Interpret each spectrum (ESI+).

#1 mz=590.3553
86.095, 22 <C5H12N+>
120.079, 9
129.101, 8
136.074, 51 <C6H8N4+•>
185.164, 22 <C10H21N2O+>
213.158, 9 <C11H21N2O2+>
233.128, 97 <C13H17N2O2+>
234.131, 21
261.123, 76 <C14H17N2O3+>
262.130, 12
281.151, 60 <C17H19N3O+•>
344.180, 16 <C15H26N3O6+>
378.202, 100 <C19H28N3O5+>
379.204, 21
Best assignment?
Ion C30H48N5O7+, likely [M+H]+ of C30H47N5O7; structure open. Class: Polypeptides. Estimated probability 0.86. Observed at 2.7 min.

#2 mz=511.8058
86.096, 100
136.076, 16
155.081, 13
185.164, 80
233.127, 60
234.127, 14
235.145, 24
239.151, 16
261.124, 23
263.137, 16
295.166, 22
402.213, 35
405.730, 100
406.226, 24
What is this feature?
Low-mass fragments fit 155.081 C7H11N2O2+, 136.076 C8H10NO+, 86.096 C5H12N+. Possible markers: 136.076 (tyrosine immonium), 86.096 (leucine or isoleucine immonium). Formula: undetermined. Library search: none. Observed at 2.8 min.

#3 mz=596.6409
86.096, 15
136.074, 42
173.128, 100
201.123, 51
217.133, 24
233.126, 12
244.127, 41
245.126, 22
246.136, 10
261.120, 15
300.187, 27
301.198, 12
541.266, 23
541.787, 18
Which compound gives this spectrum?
Low-mass fragments fit 173.128 C8H17N2O2+, 86.096 C5H12N+. Possible markers: 86.096 (leucine or isoleucine immonium). Formula: undetermined. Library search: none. Observed at 2.8 min.

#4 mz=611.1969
85.028, 11 <C4H5O2+>
129.054, 4 <C6H9O3+>
153.018, 16 <C7H5O4+>
177.054, 18 <C10H9O3+>
179.031, 3
195.027, 5
263.055, 7 <C13H11O6+>
301.071, 60 <C16H13O6+>
302.074, 8
303.086, 100 <C16H15O6+>
304.090, 18
305.090, 4
345.097, 3
369.100, 3
Which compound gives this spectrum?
[M+H]+ of C28H34O15; a weak lead is Hesperidin, COc1ccc(C2CC(=O)c3c(O)cc(OC4OC(COC5OC(C)C(O)C(O)C5O)C(O)C(O)C4O)cc3O2)cc1O or something close to it. Class: Flavonoids. Estimated probability 0.51. Observed at 2.8 min.
Structure candidates for C28H34O15 [M+H]+, most likely first: Hesperidin, COc1ccc(C2CC(=O)c3c(O)cc(OC4OC(COC5OC(C)C(O)C(O)C5O)C(O)C(O)C4O)cc3O2)cc1O 0.51; Neohesperidin, COc1ccc(C2CC(=O)c3c(O)cc(OC4OC(CO)C(O)C(O)C4OC4OC(C)C(O)C(O)C4O)cc3O2)cc1O 0.15; none of these 0.34

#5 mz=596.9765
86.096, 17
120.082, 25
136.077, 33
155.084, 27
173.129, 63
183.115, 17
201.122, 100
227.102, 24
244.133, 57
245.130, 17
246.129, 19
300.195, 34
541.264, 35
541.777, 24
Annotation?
Low-mass fragments fit 86.096 C5H12N+. Possible markers: 86.096 (leucine or isoleucine immonium). Formula: undetermined. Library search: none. Observed at 2.8 min.

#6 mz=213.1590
81.033, 10 <C5H5O+>
84.077, 8
86.097, 72 <C5H12N+>
96.081, 8 <C6H10N+>
97.089, 9
98.060, 12 <C5H8NO+>
110.098, 12
114.047, 12
114.088, 44
140.142, 100 <C9H18N+ (C2H3NO2 lost)>
167.155, 11
168.141, 9
185.175, 10
186.166, 8
What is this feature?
Best ion formula, uncertain: C11H21N2O2+. Class: Carboxylic acids and derivatives. Estimated probability 0.55. Observed at 2.9 min.

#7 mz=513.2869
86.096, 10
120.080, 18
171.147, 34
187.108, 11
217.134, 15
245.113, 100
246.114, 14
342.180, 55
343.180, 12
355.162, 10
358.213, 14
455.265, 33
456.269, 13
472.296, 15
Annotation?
Low-mass fragments fit 120.080 C8H10N+, 86.096 C5H12N+. Possible markers: 120.080 (phenylalanine immonium). Formula: undetermined. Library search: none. Observed at 2.9 min.

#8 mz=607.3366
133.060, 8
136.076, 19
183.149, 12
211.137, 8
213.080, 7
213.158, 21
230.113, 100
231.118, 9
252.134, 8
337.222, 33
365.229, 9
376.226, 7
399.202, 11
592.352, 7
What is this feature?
Low-mass fragments fit 136.076 C8H10NO+. Possible markers: 136.076 (tyrosine immonium). Formula: undetermined. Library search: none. Observed at 3.1 min.

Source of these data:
Organism or sample type: Cutibacterium acnes
Acquired on: maXis
Preparation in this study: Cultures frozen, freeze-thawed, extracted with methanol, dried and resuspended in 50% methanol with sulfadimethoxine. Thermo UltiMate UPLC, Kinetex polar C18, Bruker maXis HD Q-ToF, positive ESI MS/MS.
Extract: methanol
Material: bacterial culture
Method: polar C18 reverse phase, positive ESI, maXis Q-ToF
Strain: Propionibacterium acnes SK137
Time: 72 h anaerobic incubation
Medium: fecal culture medium with bile salts
Title: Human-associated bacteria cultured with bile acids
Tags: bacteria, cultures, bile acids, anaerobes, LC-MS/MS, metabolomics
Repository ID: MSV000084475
